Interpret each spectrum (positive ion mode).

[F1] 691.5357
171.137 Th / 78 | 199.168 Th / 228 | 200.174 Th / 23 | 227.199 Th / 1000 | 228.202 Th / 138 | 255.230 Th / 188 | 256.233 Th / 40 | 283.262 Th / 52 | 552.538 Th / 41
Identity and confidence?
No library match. Ranked ion formulas (unconfirmed): C39H71N4O6+ (score 0.15, explains 73%). It comes off at 455 s.

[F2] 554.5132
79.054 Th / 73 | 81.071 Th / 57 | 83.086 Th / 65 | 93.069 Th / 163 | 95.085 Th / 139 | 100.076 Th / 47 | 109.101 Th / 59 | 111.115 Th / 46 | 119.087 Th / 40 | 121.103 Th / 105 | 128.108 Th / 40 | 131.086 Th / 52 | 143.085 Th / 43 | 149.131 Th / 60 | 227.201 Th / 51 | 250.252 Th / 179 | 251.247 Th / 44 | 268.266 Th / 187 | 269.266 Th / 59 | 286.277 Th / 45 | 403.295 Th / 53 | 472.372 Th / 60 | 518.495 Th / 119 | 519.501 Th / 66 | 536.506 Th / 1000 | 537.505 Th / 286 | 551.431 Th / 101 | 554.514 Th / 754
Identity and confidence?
Likely formula C34H67NO4 ([M+H]+, ion C34H68NO4+). It comes off at 471 s.

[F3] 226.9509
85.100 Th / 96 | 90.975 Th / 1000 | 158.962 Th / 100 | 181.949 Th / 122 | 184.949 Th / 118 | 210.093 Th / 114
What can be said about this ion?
Reads as inorganic or metal-containing ion. It comes off at 609 s.

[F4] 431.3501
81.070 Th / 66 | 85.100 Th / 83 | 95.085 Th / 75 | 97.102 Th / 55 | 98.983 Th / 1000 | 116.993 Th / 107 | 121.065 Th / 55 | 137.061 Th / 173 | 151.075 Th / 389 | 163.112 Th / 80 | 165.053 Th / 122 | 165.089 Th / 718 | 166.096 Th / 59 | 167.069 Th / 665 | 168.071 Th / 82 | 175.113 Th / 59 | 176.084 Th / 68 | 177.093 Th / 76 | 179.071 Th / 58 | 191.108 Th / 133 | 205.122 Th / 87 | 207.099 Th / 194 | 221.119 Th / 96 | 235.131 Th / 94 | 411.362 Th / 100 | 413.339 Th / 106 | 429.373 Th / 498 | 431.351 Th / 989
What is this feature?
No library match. No confident formula. Losses from the precursor: H2O to 413.339. Small ions: 121.065 C8H9O+, 95.085 C7H11+, 85.100 C6H13+, 81.070 C6H9+. It comes off at 495 s.

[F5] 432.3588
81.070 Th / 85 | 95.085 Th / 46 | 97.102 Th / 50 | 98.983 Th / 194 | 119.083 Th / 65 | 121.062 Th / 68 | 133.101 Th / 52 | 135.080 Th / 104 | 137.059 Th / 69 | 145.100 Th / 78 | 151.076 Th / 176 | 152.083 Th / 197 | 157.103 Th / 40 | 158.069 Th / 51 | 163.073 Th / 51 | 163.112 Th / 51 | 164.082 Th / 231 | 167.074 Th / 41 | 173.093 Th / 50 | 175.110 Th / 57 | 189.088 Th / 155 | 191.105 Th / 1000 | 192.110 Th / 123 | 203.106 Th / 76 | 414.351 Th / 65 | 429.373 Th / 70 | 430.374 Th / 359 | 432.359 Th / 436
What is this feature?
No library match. No confident formula. Small ions: 163.112 C11H15O+, 151.076 C9H11O2+, 135.080 C9H11O+, 133.101 C10H13+, 81.070 C6H9+. It comes off at 456 s.

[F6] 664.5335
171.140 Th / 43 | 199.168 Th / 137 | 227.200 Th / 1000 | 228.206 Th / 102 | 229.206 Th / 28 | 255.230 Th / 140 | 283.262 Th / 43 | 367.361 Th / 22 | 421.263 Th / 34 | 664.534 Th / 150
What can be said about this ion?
Tentatively CCCCCCCCCCCCCCCC(=O)OCCOCCOCCOCCOCCOCCOC(=O)CCCCCCC or a related isomer (C36H70O9, [M+NH4]+). It comes off at 464 s.
Chance of each structure for C36H70O9 [M+NH4]+: CCCCCCCCCCCCCCCC(=O)OCCOCCOCCOCCOCCOCCOC(=O)CCCCCCC, p=25% | CCCCCCCCCCCC(=O)OCCOCCOCCOCCOCCOCCOC(=O)CCCCCCCCCCC, p=25% | CCCCCCCCCCCCCC(=O)OCCOCCOCCOCCOCCOCCOC(=O)CCCCCCCCC (in silico), p=4% | not listed, p=46%
Peak formulas, by exact mass: 664.534 = precursor | 283.262 = C18H35O2+ | 255.230 = C16H31O2+ | 227.200 = C14H27O2+ | 199.168 = C12H23O2+

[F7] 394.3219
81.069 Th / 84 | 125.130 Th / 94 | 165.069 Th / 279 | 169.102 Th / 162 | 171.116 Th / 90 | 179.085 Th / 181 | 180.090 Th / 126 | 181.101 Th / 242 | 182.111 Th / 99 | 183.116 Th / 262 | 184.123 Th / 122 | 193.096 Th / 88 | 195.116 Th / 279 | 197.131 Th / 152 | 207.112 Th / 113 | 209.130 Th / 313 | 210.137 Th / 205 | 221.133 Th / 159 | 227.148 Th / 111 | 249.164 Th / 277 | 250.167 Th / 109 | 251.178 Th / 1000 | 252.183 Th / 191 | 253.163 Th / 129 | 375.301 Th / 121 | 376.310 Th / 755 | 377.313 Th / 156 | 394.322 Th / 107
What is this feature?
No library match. No confident formula. Small ions: 81.069 C6H9+. It comes off at 495 s.

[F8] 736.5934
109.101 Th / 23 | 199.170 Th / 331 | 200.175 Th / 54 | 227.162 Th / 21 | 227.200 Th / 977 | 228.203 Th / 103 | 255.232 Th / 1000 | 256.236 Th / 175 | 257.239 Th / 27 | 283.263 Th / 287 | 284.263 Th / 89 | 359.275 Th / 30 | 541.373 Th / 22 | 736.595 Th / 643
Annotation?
Likely formula C40H78O10 ([M+NH4]+, ion C40H82NO10+). This scan alone may not settle the call. It comes off at 485 s.
Chance of each structure for C40H78O10 [M+NH4]+: CCCCCCCCCCCCCC(=O)OCCOCCOCCOCCOCCOCCOCCOC(=O)CCCCCCCCCCC (in silico), p=15% | not listed, p=85%
Peak formulas, by exact mass: 736.595 = precursor | 283.263 = C18H35O2+ | 255.232 = C16H31O2+ | 227.200 = C14H27O2+

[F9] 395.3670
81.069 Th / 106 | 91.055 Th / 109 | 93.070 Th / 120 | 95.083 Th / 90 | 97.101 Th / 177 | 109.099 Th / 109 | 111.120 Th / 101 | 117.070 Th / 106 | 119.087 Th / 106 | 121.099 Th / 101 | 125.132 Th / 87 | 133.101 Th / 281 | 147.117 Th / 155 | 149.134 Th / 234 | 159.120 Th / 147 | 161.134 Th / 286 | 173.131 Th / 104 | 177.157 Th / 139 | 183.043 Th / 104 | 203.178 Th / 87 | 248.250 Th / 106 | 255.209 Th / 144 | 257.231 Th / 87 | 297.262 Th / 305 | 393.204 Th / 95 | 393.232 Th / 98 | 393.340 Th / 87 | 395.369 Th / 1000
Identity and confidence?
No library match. No confident formula. Small ions: 133.101 C10H13+, 125.132 C9H17+, 117.070 C9H9+, 97.101 C7H13+, 93.070 C7H9+, 81.069 C6H9+. It comes off at 550 s.

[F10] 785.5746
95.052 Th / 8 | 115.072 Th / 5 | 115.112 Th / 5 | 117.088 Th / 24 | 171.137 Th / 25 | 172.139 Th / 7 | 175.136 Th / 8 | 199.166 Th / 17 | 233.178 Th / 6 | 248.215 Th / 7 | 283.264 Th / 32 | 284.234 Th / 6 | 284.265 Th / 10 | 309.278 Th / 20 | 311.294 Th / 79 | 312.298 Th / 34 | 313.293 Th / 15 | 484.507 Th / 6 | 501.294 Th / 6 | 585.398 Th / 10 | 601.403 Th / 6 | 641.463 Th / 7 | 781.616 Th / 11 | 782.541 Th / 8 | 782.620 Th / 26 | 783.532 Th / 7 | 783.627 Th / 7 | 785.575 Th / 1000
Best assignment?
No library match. No confident formula. Small ions: 171.137 C10H19O2+. It comes off at 480 s.

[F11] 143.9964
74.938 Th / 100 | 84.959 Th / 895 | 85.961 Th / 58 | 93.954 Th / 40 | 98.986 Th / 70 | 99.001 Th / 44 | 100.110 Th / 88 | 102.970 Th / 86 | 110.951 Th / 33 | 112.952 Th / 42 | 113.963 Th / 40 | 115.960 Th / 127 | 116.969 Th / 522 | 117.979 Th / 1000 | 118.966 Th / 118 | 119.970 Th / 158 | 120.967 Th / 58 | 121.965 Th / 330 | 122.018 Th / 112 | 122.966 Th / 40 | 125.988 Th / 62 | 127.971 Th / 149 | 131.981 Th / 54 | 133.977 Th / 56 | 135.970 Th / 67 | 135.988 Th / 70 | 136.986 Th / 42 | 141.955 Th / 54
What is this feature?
Reads as inorganic or metal-containing ion. It comes off at 617 s.

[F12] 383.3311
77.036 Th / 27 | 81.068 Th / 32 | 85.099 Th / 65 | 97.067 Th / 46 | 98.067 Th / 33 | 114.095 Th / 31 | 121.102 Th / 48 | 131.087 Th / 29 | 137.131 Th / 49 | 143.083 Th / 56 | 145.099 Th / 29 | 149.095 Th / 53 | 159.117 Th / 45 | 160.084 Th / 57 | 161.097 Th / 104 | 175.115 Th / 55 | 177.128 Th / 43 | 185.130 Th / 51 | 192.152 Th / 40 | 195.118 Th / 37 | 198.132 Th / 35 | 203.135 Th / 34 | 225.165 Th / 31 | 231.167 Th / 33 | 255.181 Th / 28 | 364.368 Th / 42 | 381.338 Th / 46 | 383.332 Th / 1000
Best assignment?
Ion formula probably C27H43O+. This scan alone may not settle the call. It comes off at 509 s.

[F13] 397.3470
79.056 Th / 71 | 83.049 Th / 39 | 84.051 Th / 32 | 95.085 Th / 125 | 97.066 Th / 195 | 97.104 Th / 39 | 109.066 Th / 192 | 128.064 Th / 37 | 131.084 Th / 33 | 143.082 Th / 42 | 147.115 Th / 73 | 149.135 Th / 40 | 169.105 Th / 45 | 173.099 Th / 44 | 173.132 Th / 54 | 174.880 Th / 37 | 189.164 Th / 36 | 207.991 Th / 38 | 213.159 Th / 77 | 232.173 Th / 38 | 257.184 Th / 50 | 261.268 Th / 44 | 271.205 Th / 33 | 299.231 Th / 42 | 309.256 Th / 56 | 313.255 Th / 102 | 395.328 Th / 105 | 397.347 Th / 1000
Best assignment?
Ion formula probably C28H45O+. This scan alone may not settle the call. It comes off at 502 s.

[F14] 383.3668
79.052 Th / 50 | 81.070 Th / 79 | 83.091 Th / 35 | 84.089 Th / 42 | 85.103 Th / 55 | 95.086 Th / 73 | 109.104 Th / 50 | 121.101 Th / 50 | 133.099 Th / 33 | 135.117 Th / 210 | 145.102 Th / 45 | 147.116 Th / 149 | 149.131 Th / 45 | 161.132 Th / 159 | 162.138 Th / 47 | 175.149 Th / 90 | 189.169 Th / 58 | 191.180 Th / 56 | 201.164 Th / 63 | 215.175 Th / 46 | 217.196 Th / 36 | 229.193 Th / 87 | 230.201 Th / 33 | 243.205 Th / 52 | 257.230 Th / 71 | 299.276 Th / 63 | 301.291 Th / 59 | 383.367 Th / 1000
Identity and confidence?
Ion formula C28H47+; adduct and structure open. It comes off at 567 s.

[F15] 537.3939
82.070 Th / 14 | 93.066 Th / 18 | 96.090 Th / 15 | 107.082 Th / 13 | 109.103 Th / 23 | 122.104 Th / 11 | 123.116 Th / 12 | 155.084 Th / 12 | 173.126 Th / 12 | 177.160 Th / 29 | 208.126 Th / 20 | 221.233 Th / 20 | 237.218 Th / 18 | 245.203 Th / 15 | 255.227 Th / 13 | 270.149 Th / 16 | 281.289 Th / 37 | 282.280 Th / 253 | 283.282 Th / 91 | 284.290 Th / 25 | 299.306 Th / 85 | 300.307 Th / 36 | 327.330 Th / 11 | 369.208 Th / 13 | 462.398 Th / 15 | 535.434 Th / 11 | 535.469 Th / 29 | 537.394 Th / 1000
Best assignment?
Ion formula probably C35H53O4+. This scan alone may not settle the call. It comes off at 559 s.

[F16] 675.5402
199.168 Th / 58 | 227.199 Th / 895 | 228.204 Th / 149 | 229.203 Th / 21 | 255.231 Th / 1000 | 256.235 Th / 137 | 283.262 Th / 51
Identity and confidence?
Ion formula probably C38H75O9+. This ion alone may not settle the call. It comes off at 493 s.
Peak formulas, by exact mass: 283.262 = C18H35O2+ | 255.231 = C16H31O2+ | 227.199 = C14H27O2+ | 199.168 = C12H23O2+

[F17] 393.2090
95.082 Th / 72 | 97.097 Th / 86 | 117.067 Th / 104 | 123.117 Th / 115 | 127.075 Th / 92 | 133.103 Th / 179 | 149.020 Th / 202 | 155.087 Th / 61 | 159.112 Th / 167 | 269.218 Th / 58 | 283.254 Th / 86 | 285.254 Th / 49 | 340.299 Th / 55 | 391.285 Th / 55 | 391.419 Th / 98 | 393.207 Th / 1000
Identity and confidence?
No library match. No confident formula. Small ions: 127.075 C7H11O2+, 123.117 C9H15+. It comes off at 548 s.

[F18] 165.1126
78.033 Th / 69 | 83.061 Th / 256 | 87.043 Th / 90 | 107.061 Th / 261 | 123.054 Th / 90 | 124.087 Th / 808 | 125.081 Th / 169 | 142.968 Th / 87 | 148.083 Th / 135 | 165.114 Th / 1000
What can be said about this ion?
Ion formula C8H13N4+; adduct and structure open. This scan alone may not settle the call. It comes off at 609 s.
Peak formulas, by exact mass: 165.114 = precursor | 124.087 = C6H10N3+ | 107.061 = C6H7N2+ | 83.061 = C4H7N2+ | 78.033 = C5H4N+

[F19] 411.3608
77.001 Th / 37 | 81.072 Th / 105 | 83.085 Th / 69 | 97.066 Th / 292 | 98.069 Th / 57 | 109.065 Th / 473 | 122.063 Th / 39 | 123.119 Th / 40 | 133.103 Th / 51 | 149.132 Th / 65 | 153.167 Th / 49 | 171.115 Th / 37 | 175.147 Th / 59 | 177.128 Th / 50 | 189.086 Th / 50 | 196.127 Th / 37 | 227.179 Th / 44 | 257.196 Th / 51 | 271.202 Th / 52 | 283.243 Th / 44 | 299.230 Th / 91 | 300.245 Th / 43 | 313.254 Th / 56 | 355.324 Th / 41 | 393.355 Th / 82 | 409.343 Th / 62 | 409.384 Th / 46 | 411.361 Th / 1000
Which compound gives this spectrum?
Likely formula C29H46O ([M+H]+, ion C29H47O+). It comes off at 523 s.

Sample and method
Sample origin: Homo sapiens
Acquired on: maXis
Material: feces (swab extract)
Extract: 90% ethanol-water
Project: AMG Veg 500 09222016
Repository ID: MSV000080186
